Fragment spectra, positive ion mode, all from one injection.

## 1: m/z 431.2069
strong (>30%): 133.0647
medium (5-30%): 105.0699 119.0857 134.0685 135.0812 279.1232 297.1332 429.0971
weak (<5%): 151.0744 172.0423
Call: Ion formula probably C24H31O7+. Estimated probability 0.58. Eluted at 10.1 min.
Assigned peaks: m/z 105.0699 C8H9+ | m/z 119.0857 C9H11+ | m/z 133.0647 C9H9O+ | m/z 135.0812 C9H11O+ | m/z 151.0744 C9H11O2+ | m/z 279.1232 C15H19O5+ (loss of C9H12O2) | m/z 297.1332 C15H21O6+ (loss of C9H10O)

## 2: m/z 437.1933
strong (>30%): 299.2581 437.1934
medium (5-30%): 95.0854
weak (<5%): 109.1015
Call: Ion formula probably C24H30NaO6+. Eluted at 10.6 min.

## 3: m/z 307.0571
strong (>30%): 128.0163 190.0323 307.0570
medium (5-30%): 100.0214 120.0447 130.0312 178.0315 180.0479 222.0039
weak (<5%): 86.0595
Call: Ion formula probably C14H15N2O2S2+. Estimated probability 0.62. Eluted at 10.0 min.
Assigned peaks: m/z 86.0595 C4H8NO+ | m/z 100.0214 C4H6NS+ | m/z 120.0447 C7H6NO+ (loss of C7H9NOS2) | m/z 128.0163 C5H6NOS+ (loss of C9H9NOS) | m/z 130.0312 C5H8NOS+ (loss of C9H7NOS) | m/z 178.0315 C9H8NOS+ (loss of C5H7NOS) | m/z 180.0479 C9H10NOS+ (loss of C5H5NOS) | m/z 190.0323 C10H8NOS+ (loss of C4H7NOS) | m/z 222.0039 C10H8NOS2+ (loss of C4H7NO) | m/z 307.0570 precursor

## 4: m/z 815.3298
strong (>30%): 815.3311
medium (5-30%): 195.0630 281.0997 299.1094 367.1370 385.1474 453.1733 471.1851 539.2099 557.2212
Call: [M+Na]+ of C36H56O19, probably CC(O)CC(=O)OC(C)CC(=O)OC(C)CC(=O)OC(C)CC(=O)OC(C)CC(=O)OC(C)CC(=O)OC(C)CC(=O)OC(C)CC(=O)OC(C)CC(=O)O. Class: Carboxylic acids and derivatives. Estimated probability 0.78. Eluted at 10.4 min.
Chance of each structure for C36H56O19 [M+Na]+: CC(O)CC(=O)OC(C)CC(=O)OC(C)CC(=O)OC(C)CC(=O)OC(C)CC(=O)OC(C)CC(=O)OC(C)CC(=O)OC(C)CC(=O)OC(C)CC(=O)O: 0.78 | something else: 0.22
Assigned peaks: m/z 195.0630 C8H12NaO4+ | m/z 281.0997 C12H18NaO6+ | m/z 299.1094 C12H20NaO7+ | m/z 367.1370 C16H24NaO8+ | m/z 385.1474 C16H26NaO9+ | m/z 453.1733 C20H30NaO10+ | m/z 539.2099 C24H36NaO12+ | m/z 815.3311 precursor

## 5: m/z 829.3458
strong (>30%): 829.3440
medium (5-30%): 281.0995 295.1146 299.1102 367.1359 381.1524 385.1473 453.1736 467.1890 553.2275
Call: Ion formula probably C37H58NaO19+. Estimated probability 0.59. Eluted at 10.8 min.
Assigned peaks: m/z 281.0995 C12H18NaO6+ | m/z 295.1146 C13H20NaO6+ | m/z 299.1102 C12H20NaO7+ | m/z 367.1359 C16H24NaO8+ | m/z 381.1524 C17H26NaO8+ | m/z 385.1473 C16H26NaO9+ | m/z 453.1736 C20H30NaO10+ | m/z 467.1890 C21H32NaO10+ | m/z 553.2275 C27H37O12+ | m/z 829.3440 precursor

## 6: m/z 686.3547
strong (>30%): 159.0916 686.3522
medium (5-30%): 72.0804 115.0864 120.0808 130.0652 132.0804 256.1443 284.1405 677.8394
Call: Low-mass fragments fit 159.0916 C10H11N2+, 132.0804 C9H10N+, 130.0652 C9H8N+, 120.0808 C8H10N+, 115.0864 C5H11N2O+, 72.0804 C4H10N+. Often a marker: 159.0916 (tryptophan immonium), 130.0652 (indole methylene); isomers are possible. Eluted at 10.7 min.

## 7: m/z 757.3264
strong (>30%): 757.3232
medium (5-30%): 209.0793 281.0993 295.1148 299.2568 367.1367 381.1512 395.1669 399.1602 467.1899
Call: C34H54NaO17+; most likely C34H54O17 as [M+Na]+. No structure assigned. Class: Carboxylic acids and derivatives. Estimated probability 0.89. Eluted at 10.8 min.
Assigned peaks: m/z 209.0793 C9H14NaO4+ | m/z 281.0993 C12H18NaO6+ | m/z 295.1148 C13H20NaO6+ | m/z 367.1367 C16H24NaO8+ | m/z 381.1512 C17H26NaO8+ | m/z 395.1669 C18H28NaO8+ | m/z 399.1602 C26H23O4+ | m/z 757.3232 precursor

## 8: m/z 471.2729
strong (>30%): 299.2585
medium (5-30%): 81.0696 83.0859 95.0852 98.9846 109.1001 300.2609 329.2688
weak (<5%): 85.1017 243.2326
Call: Probably LPG 15:0, C21H43O9P, as [M+H]+. Estimated probability 0.89. Eluted at 10.6 min.
Assigned peaks: m/z 81.0696 C6H9+ | m/z 83.0859 C6H11+ | m/z 85.1017 C6H13+ | m/z 95.0852 C7H11+ | m/z 98.9846 H4O4P+ | m/z 109.1001 C8H13+ | m/z 243.2326 C15H31O2+ | m/z 299.2585 C18H35O3+ (loss of C3H9O6P) | m/z 329.2688 C19H37O4+ (loss of C2H7O5P)

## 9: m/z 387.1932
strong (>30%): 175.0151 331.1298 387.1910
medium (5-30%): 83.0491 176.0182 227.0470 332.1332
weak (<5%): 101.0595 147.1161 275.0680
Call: Candidate ion formulas, none certain: C19H32O6P+ (score 0.58, explains 70%); C24H28NaO3+ (score 0.15, explains 70%); C21H32KO4+ (score 0.08, explains 70%). The first would be C19H31O6P as [M+H]+. Under C19H32O6P+: fragments: 331.1298 C15H24O6P+, 275.0680 C11H16O6P+, 227.0470 C10H12O4P+, 175.0151 C6H8O4P+, 147.1161 C11H15+, 101.0595 C5H9O2+, 83.0491 C5H7O+. Mass differences fit C4H8 to 331.1298. Eluted at 9.9 min.

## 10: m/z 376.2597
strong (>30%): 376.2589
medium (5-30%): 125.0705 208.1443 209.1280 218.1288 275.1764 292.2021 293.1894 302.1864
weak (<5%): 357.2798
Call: [M+H]+ of C21H33N3O3, probably CC(C)(C)C(=O)Nc1cc(NC(=O)C(C)(C)C)cc(NC(=O)C(C)(C)C)c1. Estimated probability 0.71. Eluted at 9.4 min.
Chance of each structure for C21H33N3O3 [M+H]+: CC(C)(C)C(=O)Nc1cc(NC(=O)C(C)(C)C)cc(NC(=O)C(C)(C)C)c1: 0.71 | something else: 0.29
Assigned peaks: m/z 125.0705 C6H9N2O+ | m/z 208.1443 C11H18N3O+ (loss of C10H16O2) | m/z 209.1280 C11H17N2O2+ (loss of C10H17NO) | m/z 218.1288 C12H16N3O+ (loss of C9H18O2) | m/z 292.2021 C16H26N3O2+ (*Nc1cc(NC(=O)C(C)(C)C)cc(NC(=O)C(C)(C)C)c1) | m/z 302.1864 C17H24N3O2+ (loss of C4H10O) | m/z 376.2589 precursor

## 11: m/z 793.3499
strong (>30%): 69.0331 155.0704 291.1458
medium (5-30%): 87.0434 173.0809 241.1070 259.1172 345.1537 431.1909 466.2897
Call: Tentatively CC(O)CC(=O)OC(C)CC(=O)OC(C)CC(=O)OC(C)CC(=O)OC(C)CC(=O)OC(C)CC(=O)OC(C)CC(=O)OC(C)CC(=O)OC(C)CC(=O)O (C36H56O19, [M+H]+). Estimated probability 0.70. Eluted at 10.5 min.
Chance of each structure for C36H56O19 [M+H]+: CC(O)CC(=O)OC(C)CC(=O)OC(C)CC(=O)OC(C)CC(=O)OC(C)CC(=O)OC(C)CC(=O)OC(C)CC(=O)OC(C)CC(=O)OC(C)CC(=O)O: 0.70 | something else: 0.30
Assigned peaks: m/z 69.0331 C4H5O+ | m/z 87.0434 C4H7O2+ | m/z 155.0704 C8H11O3+ | m/z 173.0809 C8H13O4+ | m/z 241.1070 C12H17O5+ | m/z 259.1172 C12H19O6+ | m/z 345.1537 C16H25O8+ | m/z 431.1909 C20H31O10+

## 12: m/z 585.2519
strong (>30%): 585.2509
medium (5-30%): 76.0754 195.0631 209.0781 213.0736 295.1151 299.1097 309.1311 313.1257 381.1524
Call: Low-mass fragments fit 76.0754 C3H10NO+. Eluted at 9.4 min.

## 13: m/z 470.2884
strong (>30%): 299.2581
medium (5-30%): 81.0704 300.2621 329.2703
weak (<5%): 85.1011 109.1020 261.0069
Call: Ion formula probably C21H45NO8P+. Class: Glycerophospholipids. This scan alone may not settle the call. Estimated probability 0.90. Eluted at 10.6 min.
Assigned peaks: m/z 81.0704 C6H9+ | m/z 85.1011 C6H13+ | m/z 109.1020 C8H13+ | m/z 299.2581 C18H35O3+ (loss of C3H10NO5P)

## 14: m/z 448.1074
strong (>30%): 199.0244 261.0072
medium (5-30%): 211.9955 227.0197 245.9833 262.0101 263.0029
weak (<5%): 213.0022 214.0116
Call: Unassigned. Eluted at 9.4 min.

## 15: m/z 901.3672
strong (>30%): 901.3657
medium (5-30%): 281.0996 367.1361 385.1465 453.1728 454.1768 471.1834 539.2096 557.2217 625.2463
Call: [M+Na]+ of C40H62O21, probably CC(O)CC(=O)OC(C)CC(=O)OC(C)CC(=O)OC(C)CC(=O)OC(C)CC(=O)OC(C)CC(=O)OC(C)CC(=O)OC(C)CC(=O)OC(C)CC(=O)OC(C)CC(=O)O. Estimated probability 0.76. Eluted at 11.0 min.
Chance of each structure for C40H62O21 [M+Na]+: CC(O)CC(=O)OC(C)CC(=O)OC(C)CC(=O)OC(C)CC(=O)OC(C)CC(=O)OC(C)CC(=O)OC(C)CC(=O)OC(C)CC(=O)OC(C)CC(=O)OC(C)CC(=O)O: 0.76 | something else: 0.24
Assigned peaks: m/z 281.0996 C12H18NaO6+ | m/z 367.1361 C16H24NaO8+ | m/z 385.1465 C16H26NaO9+ | m/z 453.1728 C20H30NaO10+ | m/z 471.1834 C20H32NaO11+ | m/z 539.2096 C24H36NaO12+ | m/z 625.2463 C28H42NaO14+ | m/z 901.3657 precursor

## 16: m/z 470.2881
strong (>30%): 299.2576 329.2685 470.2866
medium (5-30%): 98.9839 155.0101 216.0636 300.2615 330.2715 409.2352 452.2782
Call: Tentatively the lipid LPE 16:0;O (C21H44NO8P, [M+H]+). Estimated probability 0.54. Eluted at 10.6 min.
Assigned peaks: m/z 98.9839 H4O4P+ | m/z 155.0101 C3H8O5P+ | m/z 216.0636 C5H15NO6P+ | m/z 299.2576 C18H35O3+ (loss of C3H10NO5P) | m/z 329.2685 C19H37O4+ (loss of C2H8NO4P) | m/z 409.2352 C19H38O7P+ (loss of C2H7NO) | m/z 452.2782 C21H43NO7P+ (loss of H2O) | m/z 470.2866 precursor

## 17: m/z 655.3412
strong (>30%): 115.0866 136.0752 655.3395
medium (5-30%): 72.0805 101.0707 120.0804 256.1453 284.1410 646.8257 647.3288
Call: Low-mass fragments fit 136.0752 C8H10NO+, 120.0804 C8H10N+, 115.0866 C5H11N2O+, 101.0707 C4H9N2O+, 72.0805 C4H10N+. Often a marker: 136.0752 (tyrosine immonium), 120.0804 (phenylalanine immonium); isomers are possible. Eluted at 10.8 min.

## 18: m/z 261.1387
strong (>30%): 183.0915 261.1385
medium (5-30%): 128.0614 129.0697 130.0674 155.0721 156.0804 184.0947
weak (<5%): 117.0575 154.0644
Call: [M+H]+ of C18H16N2; a weak lead is 2,5-dibenzylpyrazine, c1ccc(Cc2cnc(Cc3ccccc3)cn2)cc1 or something close to it. Estimated probability 0.58. Eluted at 10.3 min.
Chance of each structure for C18H16N2 [M+H]+: 2,5-dibenzylpyrazine, c1ccc(Cc2cnc(Cc3ccccc3)cn2)cc1: 0.37 | 4,6-dibenzylpyrimidine, c1ccc(Cc2cc(Cc3ccccc3)ncn2)cc1: 0.04 | something else: 0.59
Assigned peaks: m/z 129.0697 C10H9+ (loss of C8H8N2) | m/z 154.0644 C11H8N+ (loss of C7H9N) | m/z 156.0804 C11H10N+ (loss of C7H7N) | m/z 183.0915 C12H11N2+ (loss of C6H6) | m/z 261.1385 precursor

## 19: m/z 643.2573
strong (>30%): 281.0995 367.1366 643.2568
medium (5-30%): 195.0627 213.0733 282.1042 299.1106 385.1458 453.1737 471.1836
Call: [M+Na]+ of C28H44O15, probably CC(O)CC(=O)OC(C)CC(=O)OC(C)CC(=O)OC(C)CC(=O)OC(C)CC(=O)OC(C)CC(=O)OC(C)CC(=O)O. Estimated probability 0.80. Eluted at 9.1 min.
Chance of each structure for C28H44O15 [M+Na]+: CC(O)CC(=O)OC(C)CC(=O)OC(C)CC(=O)OC(C)CC(=O)OC(C)CC(=O)OC(C)CC(=O)OC(C)CC(=O)O: 0.80 | something else: 0.20
Assigned peaks: m/z 195.0627 C8H12NaO4+ | m/z 213.0733 C8H14NaO5+ | m/z 281.0995 C12H18NaO6+ | m/z 299.1106 C12H20NaO7+ | m/z 367.1366 C16H24NaO8+ | m/z 385.1458 C16H26NaO9+ | m/z 471.1836 C20H32NaO11+ (loss of C8H12O4) | m/z 643.2568 precursor

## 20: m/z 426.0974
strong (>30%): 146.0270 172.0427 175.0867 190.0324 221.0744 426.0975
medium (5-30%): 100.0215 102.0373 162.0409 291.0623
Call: C18H24N3O3S3+; most likely C18H23N3O3S3 as [M+H]+. No structure assigned. Estimated probability 0.77. Eluted at 10.0 min.
Chance of each structure for C18H23N3O3S3 [M+H]+: CN1C(C(=O)O)CSC1C1CSC(C2CSC(c3ccccc3O)=N2)N1C (in silico): 0.15 | something else: 0.85
Assigned peaks: m/z 100.0215 C4H6NS+ | m/z 102.0373 C4H8NS+ | m/z 146.0270 C5H8NO2S+ | m/z 162.0409 C6H12NS2+ | m/z 172.0427 C7H10NO2S+ | m/z 175.0867 C10H11N2O+ | m/z 190.0324 C10H8NOS+ | m/z 221.0744 C11H13N2OS+ | m/z 291.0623 C14H15N2OS2+ (loss of C4H9NO2S) | m/z 426.0975 precursor

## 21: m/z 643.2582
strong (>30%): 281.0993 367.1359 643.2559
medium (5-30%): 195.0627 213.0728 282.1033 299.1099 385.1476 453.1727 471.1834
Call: [M+Na]+ of C28H44O15, probably CC(O)CC(=O)OC(C)CC(=O)OC(C)CC(=O)OC(C)CC(=O)OC(C)CC(=O)OC(C)CC(=O)OC(C)CC(=O)O. Estimated probability 0.80. Eluted at 9.1 min.
Chance of each structure for C28H44O15 [M+Na]+: CC(O)CC(=O)OC(C)CC(=O)OC(C)CC(=O)OC(C)CC(=O)OC(C)CC(=O)OC(C)CC(=O)OC(C)CC(=O)O: 0.80 | something else: 0.20
Assigned peaks: m/z 195.0627 C8H12NaO4+ | m/z 213.0728 C8H14NaO5+ | m/z 281.0993 C12H18NaO6+ | m/z 299.1099 C12H20NaO7+ | m/z 367.1359 C16H24NaO8+ | m/z 385.1476 C16H26NaO9+ | m/z 453.1727 C20H30NaO10+ (loss of C8H14O5) | m/z 471.1834 C20H32NaO11+ (loss of C8H12O4) | m/z 643.2559 precursor

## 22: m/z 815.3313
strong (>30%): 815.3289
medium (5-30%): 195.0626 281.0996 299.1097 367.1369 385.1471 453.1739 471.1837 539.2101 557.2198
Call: [M+Na]+ of C36H56O19, probably CC(O)CC(=O)OC(C)CC(=O)OC(C)CC(=O)OC(C)CC(=O)OC(C)CC(=O)OC(C)CC(=O)OC(C)CC(=O)OC(C)CC(=O)OC(C)CC(=O)O. Class: Carboxylic acids and derivatives. Estimated probability 0.79. Eluted at 10.4 min.
Chance of each structure for C36H56O19 [M+Na]+: CC(O)CC(=O)OC(C)CC(=O)OC(C)CC(=O)OC(C)CC(=O)OC(C)CC(=O)OC(C)CC(=O)OC(C)CC(=O)OC(C)CC(=O)OC(C)CC(=O)O: 0.79 | something else: 0.21
Assigned peaks: m/z 195.0626 C8H12NaO4+ | m/z 281.0996 C12H18NaO6+ | m/z 299.1097 C12H20NaO7+ | m/z 367.1369 C16H24NaO8+ | m/z 385.1471 C16H26NaO9+ | m/z 471.1837 C20H32NaO11+ | m/z 557.2198 C24H38NaO13+ | m/z 815.3289 precursor

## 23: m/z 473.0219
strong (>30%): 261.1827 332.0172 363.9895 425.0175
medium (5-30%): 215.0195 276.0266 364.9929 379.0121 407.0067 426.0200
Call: Probably not a sample metabolite as such: iron adduct ion, FeC14H20NO12Na+. Estimated probability 0.61. Eluted at 9.6 min.

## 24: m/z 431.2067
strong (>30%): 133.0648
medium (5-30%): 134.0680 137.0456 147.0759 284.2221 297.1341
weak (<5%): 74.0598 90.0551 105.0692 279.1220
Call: C24H31O7+; most likely C24H30O7 as [M+H]+. No structure assigned. Estimated probability 0.88. Eluted at 9.9 min.
Assigned peaks: m/z 105.0692 C8H9+ | m/z 133.0648 C9H9O+ | m/z 279.1220 C15H19O5+ (loss of C9H12O2) | m/z 297.1341 C15H21O6+ (loss of C9H10O)

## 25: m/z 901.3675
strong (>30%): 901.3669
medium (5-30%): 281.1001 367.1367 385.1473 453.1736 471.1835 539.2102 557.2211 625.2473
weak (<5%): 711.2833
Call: [M+Na]+ of C40H62O21, probably CC(O)CC(=O)OC(C)CC(=O)OC(C)CC(=O)OC(C)CC(=O)OC(C)CC(=O)OC(C)CC(=O)OC(C)CC(=O)OC(C)CC(=O)OC(C)CC(=O)OC(C)CC(=O)O. Estimated probability 0.76. Eluted at 11.0 min.
Chance of each structure for C40H62O21 [M+Na]+: CC(O)CC(=O)OC(C)CC(=O)OC(C)CC(=O)OC(C)CC(=O)OC(C)CC(=O)OC(C)CC(=O)OC(C)CC(=O)OC(C)CC(=O)OC(C)CC(=O)OC(C)CC(=O)O: 0.76 | something else: 0.24
Assigned peaks: m/z 281.1001 C12H18NaO6+ | m/z 367.1367 C16H24NaO8+ | m/z 385.1473 C16H26NaO9+ | m/z 453.1736 C20H30NaO10+ | m/z 471.1835 C20H32NaO11+ | m/z 901.3669 precursor

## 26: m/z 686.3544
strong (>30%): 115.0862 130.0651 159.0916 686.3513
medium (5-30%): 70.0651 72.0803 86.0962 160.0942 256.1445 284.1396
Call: Low-mass fragments fit 159.0916 C10H11N2+, 130.0651 C9H8N+, 115.0862 C5H11N2O+, 86.0962 C5H12N+, 72.0803 C4H10N+, 70.0651 C4H8N+. Often a marker: 159.0916 (tryptophan immonium), 130.0651 (indole methylene), 70.0651 (proline immonium); isomers are possible. Eluted at 10.8 min.

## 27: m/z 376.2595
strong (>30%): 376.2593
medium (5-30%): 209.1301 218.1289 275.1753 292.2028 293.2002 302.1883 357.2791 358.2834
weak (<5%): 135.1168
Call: C21H34N3O3+; most likely C21H33N3O3 as [M+H]+. No structure assigned. Estimated probability 0.80. Eluted at 9.4 min.
Chance of each structure for C21H33N3O3 [M+H]+: CC(C)(C)C(=O)Nc1cc(NC(=O)C(C)(C)C)cc(NC(=O)C(C)(C)C)c1: 0.51 | N-[3,5-bis(2-methylbutanoylamino)phenyl]-2-methylbutanamide, CCC(C)C(=O)Nc1cc(NC(=O)C(C)CC)cc(NC(=O)C(C)CC)c1: 0.04 | something else: 0.45
Assigned peaks: m/z 135.1168 C10H15+ | m/z 218.1289 C12H16N3O+ (loss of C9H18O2) | m/z 275.1753 C16H23N2O2+ (loss of C5H11NO) | m/z 293.2002 C20H25N2+ (loss of CH9NO3) | m/z 302.1883 C19H26O3+• | m/z 376.2593 precursor

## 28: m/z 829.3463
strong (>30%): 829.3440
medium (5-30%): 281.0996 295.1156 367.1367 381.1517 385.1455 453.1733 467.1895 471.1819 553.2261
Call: Ion formula probably C37H58NaO19+. Estimated probability 0.59. Eluted at 10.9 min.
Assigned peaks: m/z 281.0996 C12H18NaO6+ | m/z 295.1156 C13H20NaO6+ | m/z 367.1367 C16H24NaO8+ | m/z 381.1517 C17H26NaO8+ | m/z 385.1455 C16H26NaO9+ | m/z 453.1733 C20H30NaO10+ | m/z 471.1819 C20H32NaO11+ | m/z 829.3440 precursor

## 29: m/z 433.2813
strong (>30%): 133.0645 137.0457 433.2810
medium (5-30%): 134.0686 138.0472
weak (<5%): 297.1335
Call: Candidate ion formulas, none certain: C23H37N4O4+ (score 0.55, explains 83%). The first would be C23H36N4O4 as [M+H]+. Under C23H37N4O4+: peaks explained: 137.0457 C5H5N4O+, 133.0645 C9H9O+. Eluted at 10.0 min.

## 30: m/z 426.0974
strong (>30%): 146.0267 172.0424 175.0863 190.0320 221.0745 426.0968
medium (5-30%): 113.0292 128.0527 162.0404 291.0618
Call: C18H24N3O3S3+; most likely C18H23N3O3S3 as [M+H]+. No structure assigned. Estimated probability 0.77. Eluted at 10.0 min.
Chance of each structure for C18H23N3O3S3 [M+H]+: CN1C(C(=O)O)CSC1C1CSC(C2CSC(c3ccccc3O)=N2)N1C (in silico): 0.15 | something else: 0.85
Assigned peaks: m/z 128.0527 C6H10NS+ | m/z 146.0267 C5H8NO2S+ | m/z 162.0404 C6H12NS2+ | m/z 172.0424 C7H10NO2S+ | m/z 175.0863 C10H11N2O+ | m/z 190.0320 C10H8NOS+ | m/z 221.0745 C11H13N2OS+ | m/z 291.0618 C14H15N2OS2+ (loss of C4H9NO2S) | m/z 426.0968 precursor

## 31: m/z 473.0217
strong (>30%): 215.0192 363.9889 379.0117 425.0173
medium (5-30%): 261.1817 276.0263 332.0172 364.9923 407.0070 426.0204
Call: Probably not a sample metabolite as such: iron adduct ion, FeC14H20NO12Na+. Estimated probability 0.61. Eluted at 9.6 min.

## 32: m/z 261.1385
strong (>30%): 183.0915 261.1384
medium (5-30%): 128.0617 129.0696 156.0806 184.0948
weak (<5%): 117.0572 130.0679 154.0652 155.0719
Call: [M+H]+ of C18H16N2; a weak lead is 2,5-dibenzylpyrazine, c1ccc(Cc2cnc(Cc3ccccc3)cn2)cc1 or something close to it. Estimated probability 0.58. Eluted at 10.3 min.
Chance of each structure for C18H16N2 [M+H]+: 2,5-dibenzylpyrazine, c1ccc(Cc2cnc(Cc3ccccc3)cn2)cc1: 0.37 | 4,6-dibenzylpyrimidine, c1ccc(Cc2cc(Cc3ccccc3)ncn2)cc1: 0.04 | something else: 0.59
Assigned peaks: m/z 129.0696 C10H9+ (loss of C8H8N2) | m/z 154.0652 C11H8N+ (loss of C7H9N) | m/z 156.0806 C11H10N+ (loss of C7H7N) | m/z 183.0915 C12H11N2+ (loss of C6H6) | m/z 261.1384 precursor

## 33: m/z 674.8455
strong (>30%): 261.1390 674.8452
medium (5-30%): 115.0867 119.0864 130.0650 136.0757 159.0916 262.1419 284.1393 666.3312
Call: Low-mass fragments fit 159.0916 C10H11N2+, 136.0757 C8H10NO+, 130.0650 C9H8N+, 115.0867 C5H11N2O+. Often a marker: 159.0916 (tryptophan immonium), 136.0757 (tyrosine immonium), 130.0650 (indole methylene); isomers are possible. Eluted at 10.4 min.

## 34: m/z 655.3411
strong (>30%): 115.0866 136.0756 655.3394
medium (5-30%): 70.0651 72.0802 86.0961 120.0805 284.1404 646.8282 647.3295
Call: Low-mass fragments fit 136.0756 C8H10NO+, 120.0805 C8H10N+, 115.0866 C5H11N2O+, 86.0961 C5H12N+, 72.0802 C4H10N+, 70.0651 C4H8N+. Often a marker: 136.0756 (tyrosine immonium), 120.0805 (phenylalanine immonium), 86.0961 (leucine or isoleucine immonium); isomers are possible. Eluted at 10.8 min.

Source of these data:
Source: Burkholderia cenocepacia
Acquired on: impact II
Medium: synthetic CF sputum medium (SCFM2)
Genotype: hmgA mutant (pyomelanin-producing)
Strain: K56-2
Method: positive mode, impact II
Project: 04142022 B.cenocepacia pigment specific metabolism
